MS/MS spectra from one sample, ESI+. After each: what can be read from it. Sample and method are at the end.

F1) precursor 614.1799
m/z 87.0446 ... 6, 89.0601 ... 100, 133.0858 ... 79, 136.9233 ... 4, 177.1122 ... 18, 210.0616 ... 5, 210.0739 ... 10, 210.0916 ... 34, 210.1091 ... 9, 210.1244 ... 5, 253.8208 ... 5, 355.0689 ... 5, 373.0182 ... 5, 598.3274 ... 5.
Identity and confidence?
By mass alone: 133.0858 C6H13O3+, 89.0601 C4H9O2+, 87.0446 C4H7O2+. Tentative formulas, best first: C29H32N3O10S+ 0.23. The spectrum may be mixed. Retention 4.5 min. Collision energy 30.

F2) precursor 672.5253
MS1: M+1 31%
m/z 60.0814 ... 6, 77.1035 ... 5, 87.0445 ... 4 C4H7O2+, 89.0601 ... 100 C4H9O2+, 126.0990 ... 4, 133.0858 ... 66 C6H13O3+, 177.1119 ... 13 C8H17O4+, 361.8168 ... 5, 378.7402 ... 5.
Best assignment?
Likely formula C34H70O11 ([M+NH4]+, ion C34H74NO11+). Likely class: Organooxygen compounds. Retention 4.5 min. Collision energy 30.
Possible structures for C34H70O11 [M+NH4]+ (probability): 28% CCCCCCCCCCCCCCOCCOCCOCCOCCOCCOCCOCCOCCOCCOCCO | 5% CCCCCCCCCCCCC(C)OCCOCCOCCOCCOCCOCCOCCOCCOCCOCCO (in silico) | 67% other

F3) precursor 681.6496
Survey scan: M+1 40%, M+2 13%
m/z 54.0011 ... 17, 75.0068 ... 17 C2H3O3+, 100.1124 ... 72 C6H14N+, 161.8496 ... 18, 161.9001 ... 19, 220.1178 ... 19, 364.3576 ... 34 C24H46NO+, 381.3833 ... 100 C24H49N2O+, 458.1268 ... 19.
Annotation?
Tentative composition C42H85N2O4+. Retention 4.5 min. Collision energy 30.
Possible structures for C42H84N2O4 [M+H]+ (probability): 43% CCCCCCC(O)CCCCCCCCCCC(=O)NCCCCCCNC(=O)CCCCCCCCCCC(O)CCCCCC | 57% other

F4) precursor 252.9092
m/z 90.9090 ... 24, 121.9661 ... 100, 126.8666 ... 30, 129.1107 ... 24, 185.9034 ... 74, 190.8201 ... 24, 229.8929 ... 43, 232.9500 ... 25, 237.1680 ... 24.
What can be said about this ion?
Reads as inorganic or metal-containing ion. Retention 4.5 min. Collision energy 30.

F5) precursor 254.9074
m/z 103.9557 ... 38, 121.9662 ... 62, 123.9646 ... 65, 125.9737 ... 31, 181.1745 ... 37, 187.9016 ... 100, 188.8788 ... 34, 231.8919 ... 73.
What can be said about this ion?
Reads as inorganic or metal-containing ion. Retention 4.5 min. Collision energy 30.

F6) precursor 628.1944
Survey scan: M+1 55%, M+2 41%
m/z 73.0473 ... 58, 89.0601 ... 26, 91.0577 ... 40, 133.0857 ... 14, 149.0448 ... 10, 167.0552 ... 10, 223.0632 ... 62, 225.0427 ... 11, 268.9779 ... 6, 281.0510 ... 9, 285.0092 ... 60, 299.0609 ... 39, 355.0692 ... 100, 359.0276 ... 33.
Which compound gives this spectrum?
Reads as siloxane background ion. Retention 4.5 min. Collision energy 30.

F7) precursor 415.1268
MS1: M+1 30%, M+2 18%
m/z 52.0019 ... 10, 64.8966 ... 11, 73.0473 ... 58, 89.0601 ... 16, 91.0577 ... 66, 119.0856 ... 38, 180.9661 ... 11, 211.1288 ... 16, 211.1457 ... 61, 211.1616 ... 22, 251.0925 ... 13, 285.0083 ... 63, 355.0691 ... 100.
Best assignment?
Reads as siloxane background ion. Retention 4.5 min. Collision energy 30.

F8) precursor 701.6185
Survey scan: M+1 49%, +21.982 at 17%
m/z 59.0499 ... 7 C3H7O+, 93.8975 ... 6, 105.0703 ... 19 C8H9+, 117.0702 ... 8 C9H9+, 122.0966 ... 9 C8H12N+, 131.0856 ... 9 C10H11+, 184.0727 ... 7, 268.0641 ... 7, 355.2991 ... 8 C25H39O+, 384.3249 ... 100, 401.3529 ... 16 C26H45N2O+, 425.0440 ... 7, 541.7316 ... 6, 574.6958 ... 7.
Which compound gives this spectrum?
Tentative composition C44H81N2O4+. Retention 4.5 min. Collision energy 30.
Possible structures for C44H80N2O4 [M+H]+ (probability): 31% CCCCCCC(O)CCCCCCCCCCC(=O)NCc1cccc(CNC(=O)CCCCCCCCCCC(O)CCCCCC)c1 | 69% other

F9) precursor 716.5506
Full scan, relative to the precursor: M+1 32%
m/z 87.0445 ... 8 C4H7O2+, 89.0601 ... 100 C4H9O2+, 89.1051 ... 5, 133.0858 ... 52 C6H13O3+, 169.9073 ... 5, 177.1121 ... 7 C8H17O4+, 182.0931 ... 5, 453.3495 ... 5.
What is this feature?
Likely formula C36H74O12 ([M+NH4]+, ion C36H78NO12+). Likely class: Organooxygen compounds. Retention 4.5 min. Collision energy 30.
Possible structures for C36H74O12 [M+NH4]+ (probability): 27% CCCCCCCCCCCCCCOCCOCCOCCOCCOCCOCCOCCOCCOCCOCCOCCO | 73% other

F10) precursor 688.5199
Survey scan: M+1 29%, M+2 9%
m/z 89.0601 ... 100 C4H9O2+, 133.0856 ... 56 C6H13O3+, 181.1545 ... 6, 187.8577 ... 7, 211.0724 ... 75, 289.1298 ... 7, 352.1882 ... 7, 474.8316 ... 8, 503.4868 ... 9, 558.6573 ... 7, 601.7857 ... 8.
Identity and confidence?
Tentative composition C34H74NO12+. Retention 4.5 min. Collision energy 30.
Possible structures for C34H70O12 [M+NH4]+ (probability): 16% CCCCCCCCCCCCOCCOCCOCCOCCOCCOCCOCCOCCOCCOCCOCCO | 5% CCCCCCCCCOCCOCCOCCOCCOCCOCCOCCOCCOCCOCCOCCOCCC | 4% CCCCCCCOCCOCCOCCOCCOCCOCCOCCOCCOCCOCCOCCOCCCCC | 4% CCCCCCCCOCCOCCOCCOCCOCCOCCOCCOCCOCCOCCOCCOCCCC | 4% CCCCCCOCCOCCOCCOCCOCCOCCOCCOCCOCCOCCOCCOCCCCCC | 67% other

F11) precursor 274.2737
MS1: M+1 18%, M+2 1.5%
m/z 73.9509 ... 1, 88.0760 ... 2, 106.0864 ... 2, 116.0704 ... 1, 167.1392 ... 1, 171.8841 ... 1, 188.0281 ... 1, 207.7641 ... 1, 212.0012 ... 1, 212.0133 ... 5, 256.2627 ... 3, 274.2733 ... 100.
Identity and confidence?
Composition C16H36NO2+; not identified further. Retention 4.5 min. Collision energy 30.

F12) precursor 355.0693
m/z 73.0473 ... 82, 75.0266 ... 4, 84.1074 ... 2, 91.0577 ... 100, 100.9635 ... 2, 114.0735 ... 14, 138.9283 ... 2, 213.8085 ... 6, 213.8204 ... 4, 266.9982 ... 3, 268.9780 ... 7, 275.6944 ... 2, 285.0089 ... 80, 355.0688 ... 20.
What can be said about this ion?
Reads as siloxane background ion. Retention 4.5 min. Collision energy 30.

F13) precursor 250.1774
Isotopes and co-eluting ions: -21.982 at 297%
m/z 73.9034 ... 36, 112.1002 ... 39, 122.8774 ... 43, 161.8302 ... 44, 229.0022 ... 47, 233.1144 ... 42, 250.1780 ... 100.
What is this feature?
Composition C13H25NNaO2+; not identified further. Another ion of the same compound would help confirm this. Much of the strong signal is not assigned to this ion. Retention 4.5 min. Collision energy 30.

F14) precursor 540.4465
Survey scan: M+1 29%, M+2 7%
m/z 69.8813 ... 4, 87.0445 ... 4 C4H7O2+, 89.0600 ... 100, 133.0857 ... 72, 138.1066 ... 4, 177.1116 ... 12, 211.9272 ... 5, 211.9392 ... 31, 232.1731 ... 4, 484.1881 ... 4.
What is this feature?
Tentatively CCCCCCCCCCCCCCOCCOCCOCCOCCOCCOCCOCCO or a related isomer (C28H58O8, [M+NH4]+). Likely class: Organooxygen compounds. Retention 4.6 min. Collision energy 30.
Possible structures for C28H58O8 [M+NH4]+ (probability): 34% CCCCCCCCCCCCCCOCCOCCOCCOCCOCCOCCOCCO | 66% other

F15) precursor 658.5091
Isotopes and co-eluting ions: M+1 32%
m/z 61.8969 ... 3, 87.0443 ... 9 C4H7O2+, 89.0600 ... 100 C4H9O2+, 93.0624 ... 3, 131.0696 ... 4, 133.0856 ... 58 C6H13O3+, 139.9005 ... 3, 148.9397 ... 3, 177.1117 ... 12 C8H17O4+, 210.9150 ... 36, 596.3604 ... 4.
Which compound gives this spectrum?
Likely formula C33H68O11 ([M+NH4]+, ion C33H72NO11+). Likely class: Organooxygen compounds. Retention 4.6 min. Collision energy 30.
Possible structures for C33H68O11 [M+NH4]+ (probability): 15% C13-Alcohol-10-ethoxylate, CCCCCCCCCCCCCOCCOCCOCCOCCOCCOCCOCCOCCOCCOCCO | 15% CCCCCCCCCCCC(C)OCCOCCOCCOCCOCCOCCOCCOCCOCCOCCO | 5% CC(C)CCCCCCCCCCOCCOCCOCCOCCOCCOCCOCCOCCOCCOCCO | 65% other

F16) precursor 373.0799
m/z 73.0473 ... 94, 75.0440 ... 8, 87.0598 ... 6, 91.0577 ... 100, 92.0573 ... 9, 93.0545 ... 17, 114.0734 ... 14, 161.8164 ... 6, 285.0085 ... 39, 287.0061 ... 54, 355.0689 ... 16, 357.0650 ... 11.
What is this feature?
Reads as siloxane background ion. The spectrum may be mixed. Retention 4.6 min. Collision energy 30.

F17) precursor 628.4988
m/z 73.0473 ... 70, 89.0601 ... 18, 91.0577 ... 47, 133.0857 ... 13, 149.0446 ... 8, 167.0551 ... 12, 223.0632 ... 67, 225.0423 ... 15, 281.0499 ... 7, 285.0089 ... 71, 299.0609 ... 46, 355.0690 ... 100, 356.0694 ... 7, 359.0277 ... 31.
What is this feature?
Reads as siloxane background ion. The spectrum may be mixed. Retention 4.6 min. Collision energy 30.

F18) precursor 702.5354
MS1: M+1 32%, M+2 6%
m/z 87.0443 ... 10 C4H7O2+, 89.0600 ... 100 C4H9O2+, 131.0700 ... 5 C6H11O3+, 133.0856 ... 73 C6H13O3+, 161.9017 ... 5, 168.9650 ... 5, 177.1116 ... 10 C8H17O4+, 211.2124 ... 9, 211.2199 ... 37, 211.2333 ... 6, 384.3249 ... 19, 385.3284 ... 23, 402.3565 ... 5, 592.0601 ... 4.
Identity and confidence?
Likely formula C35H72O12 ([M+NH4]+, ion C35H76NO12+). Retention 4.6 min. Collision energy 30.
Possible structures for C35H72O12 [M+NH4]+ (probability): 17% CCCCCCCCCCCCCOCCOCCOCCOCCOCCOCCOCCOCCOCCOCCOCCO | 83% other

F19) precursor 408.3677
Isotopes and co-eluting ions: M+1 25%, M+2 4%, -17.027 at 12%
m/z 74.0690 ... 14, 81.0189 ... 44 CH5O4+, 89.0600 ... 100, 133.0858 ... 58, 151.0964 ... 19 C6H15O4+, 195.1223 ... 64 C8H19O5+, 353.9375 ... 15.
Identity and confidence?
Tentatively 2-[2-[2-(2-tetradecoxyethoxy)ethoxy]ethoxy]ethanol, CCCCCCCCCCCCCCOCCOCCOCCOCCO or a related isomer (C22H46O5, [M+NH4]+). Likely class: Organooxygen compounds. Retention 4.6 min. Collision energy 30.
Possible structures for C22H46O5 [M+NH4]+ (probability): 37% 2-[2-[2-(2-tetradecoxyethoxy)ethoxy]ethoxy]ethanol, CCCCCCCCCCCCCCOCCOCCOCCOCCO | 63% other

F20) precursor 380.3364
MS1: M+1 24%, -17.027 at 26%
m/z 64.0747 ... 40, 89.0599 ... 100, 129.1311 ... 37, 133.0858 ... 81, 195.1228 ... 41 C8H19O5+, 278.9276 ... 36, 311.3483 ... 37, 367.4202 ... 45.
What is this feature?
Likely 3,6,9,12-Tetraoxatetracosan-1-ol, CCCCCCCCCCCCOCCOCCOCCOCCO or a close isomer (C20H42O5, [M+NH4]+). Retention 4.6 min. Collision energy 30.
Possible structures for C20H42O5 [M+NH4]+ (probability): 71% 3,6,9,12-Tetraoxatetracosan-1-ol, CCCCCCCCCCCCOCCOCCOCCOCCO | 29% other

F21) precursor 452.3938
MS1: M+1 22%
m/z 89.0600 ... 100, 133.0857 ... 56, 161.9306 ... 8, 195.1223 ... 7 C8H19O5+, 213.9707 ... 22, 213.9833 ... 10, 239.1485 ... 15 C10H23O6+, 360.4264 ... 6.
What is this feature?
Tentatively CCCCCCCCCCCCCCOCCOCCOCCOCCOCCO or a related isomer (C24H50O6, [M+NH4]+). Likely class: Organooxygen compounds. Retention 4.6 min. Collision energy 30.
Possible structures for C24H50O6 [M+NH4]+ (probability): 42% CCCCCCCCCCCCCCOCCOCCOCCOCCOCCO | 58% other

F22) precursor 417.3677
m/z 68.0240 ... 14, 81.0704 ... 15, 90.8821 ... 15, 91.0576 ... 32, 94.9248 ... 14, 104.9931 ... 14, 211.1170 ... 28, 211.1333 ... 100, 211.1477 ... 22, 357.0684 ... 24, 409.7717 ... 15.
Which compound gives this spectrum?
By mass alone: 81.0704 C6H9+, 68.0240 C2H2N3+. The spectrum may be mixed. Retention 4.6 min. Collision energy 30.

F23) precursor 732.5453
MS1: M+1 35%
m/z 87.0444 ... 14 C4H7O2+, 89.0600 ... 100 C4H9O2+, 133.0856 ... 72 C6H13O3+, 160.9954 ... 10 C4H3NO6+•, 161.9413 ... 11, 213.9507 ... 56, 254.2513 ... 10, 322.8858 ... 11, 380.7367 ... 11, 407.8841 ... 11, 435.8974 ... 11, 549.4953 ... 12, 556.5566 ... 11, 703.8011 ... 14.
What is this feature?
Likely formula C36H74O13 ([M+NH4]+, ion C36H78NO13+). Retention 4.6 min. Collision energy 30.
Possible structures for C36H74O13 [M+NH4]+ (probability): 20% CCCCCCCCCCCCOCCOCCOCCOCCOCCOCCOCCOCCOCCOCCOCCOCCO | 6% CCCCCCCOCCOCCOCCOCCOCCOCCOCCOCCOCCOCCOCCOCCOCCCCC | 4% CCCCCCOCCOCCOCCOCCOCCOCCOCCOCCOCCOCCOCCOCCOCCCCCC | 4% CCCCCCCCOCCOCCOCCOCCOCCOCCOCCOCCOCCOCCOCCOCCOCCCC | 66% other

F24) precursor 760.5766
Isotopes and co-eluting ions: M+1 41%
m/z 79.9496 ... 7, 87.0445 ... 12 C4H7O2+, 89.0600 ... 100 C4H9O2+, 95.0725 ... 6, 133.0856 ... 65 C6H13O3+, 163.9464 ... 8, 177.1116 ... 17 C8H17O4+, 189.8799 ... 8, 377.6572 ... 8, 432.1009 ... 7, 438.6967 ... 8, 462.6615 ... 7, 699.0776 ... 8.
Which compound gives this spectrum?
Likely formula C38H78O13 ([M+NH4]+, ion C38H82NO13+). Likely class: Organooxygen compounds. Retention 4.6 min. Collision energy 30.
Possible structures for C38H78O13 [M+NH4]+ (probability): 37% CCCCCCCCCCCCCCOCCOCCOCCOCCOCCOCCOCCOCCOCCOCCOCCOCCO | 63% other

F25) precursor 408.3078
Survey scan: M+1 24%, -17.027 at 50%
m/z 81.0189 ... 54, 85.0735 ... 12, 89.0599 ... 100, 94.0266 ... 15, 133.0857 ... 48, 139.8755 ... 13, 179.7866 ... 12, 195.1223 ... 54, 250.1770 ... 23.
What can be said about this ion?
By mass alone: 133.0857 C6H13O3+, 89.0599 C4H9O2+. Retention 4.6 min. Collision energy 30.

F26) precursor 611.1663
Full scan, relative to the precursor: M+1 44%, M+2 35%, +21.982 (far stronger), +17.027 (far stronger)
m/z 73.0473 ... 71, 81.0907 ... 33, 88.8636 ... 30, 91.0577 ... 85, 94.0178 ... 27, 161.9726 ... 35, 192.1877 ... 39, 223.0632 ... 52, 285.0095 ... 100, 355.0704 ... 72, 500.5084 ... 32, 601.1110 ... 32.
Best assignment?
Reads as siloxane background ion. A better scan would help confirm this. Retention 4.6 min. Collision energy 30.

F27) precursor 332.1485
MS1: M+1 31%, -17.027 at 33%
m/z 65.9131 ... 7, 120.1234 ... 9, 132.8546 ... 8, 139.1099 ... 7, 149.0596 ... 100 C9H9O2+, 240.2685 ... 8, 311.2166 ... 9.
What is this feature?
Tentative composition C18H22NO5+. Retention 4.6 min. Collision energy 30.

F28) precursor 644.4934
m/z 87.0444 ... 10 C4H7O2+, 89.0600 ... 100 C4H9O2+, 133.0858 ... 59 C6H13O3+, 162.9129 ... 6, 197.0193 ... 6, 213.9547 ... 7, 320.1833 ... 6, 411.1792 ... 5, 438.4647 ... 7.
What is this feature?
Likely formula C32H66O11 ([M+NH4]+, ion C32H70NO11+). Likely class: Organooxygen compounds. The spectrum may be mixed. Retention 4.6 min. Collision energy 30.
Possible structures for C32H66O11 [M+NH4]+ (probability): 20% CCCCCCCCCCCCOCCOCCOCCOCCOCCOCCOCCOCCOCCOCCO | 6% CC(C)CC(C)CC(CC(C)C)OCCOCCOCCOCCOCCOCCOCCOCCOCCOCCO | 4% CCCCCCCCCCC(C)OCCOCCOCCOCCOCCOCCOCCOCCOCCOCCO (in silico) | 70% other

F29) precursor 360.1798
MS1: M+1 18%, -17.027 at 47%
m/z 67.0656 ... 13, 105.0337 ... 26 C7H5O+, 117.8860 ... 12, 123.0255 ... 14, 146.1172 ... 13 C7H16NO2+, 161.9677 ... 18, 163.0749 ... 100 C10H11O2+, 183.9953 ... 12, 270.8371 ... 13, 305.1972 ... 14, 330.8833 ... 12.
Which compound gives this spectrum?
Tentative composition C20H26NO5+. Retention 4.6 min. Collision energy 30.
Possible structures for C20H22O5 [M+NH4]+ (probability): 23% Di(propylene glycol) dibenzoate, CC(COCC(C)OC(=O)c1ccccc1)OC(=O)c1ccccc1 | 77% other

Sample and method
Acquired on: Thermo Q Exactive HF-X Orbitrap
Study design: Lipidomics of plasma lipoprotein fractions separated by size exclusion chromatography from transgenic mice carrying human PNPLA3 I148M or wild-type PNPLA3. The aim is to compare triglyceride abundance across VLDL fractions to assess VLDL secretion differences.
Run type: pooled QC
Method: reversed phase C30, polarity switching
This injection: sample source: Plasma VLDL Fraction; chromatography: Reversed phase; Thermo Accucore C30 (150 x 2.1 mm, 2.6 µm); sec fraction: QC Pool
Study: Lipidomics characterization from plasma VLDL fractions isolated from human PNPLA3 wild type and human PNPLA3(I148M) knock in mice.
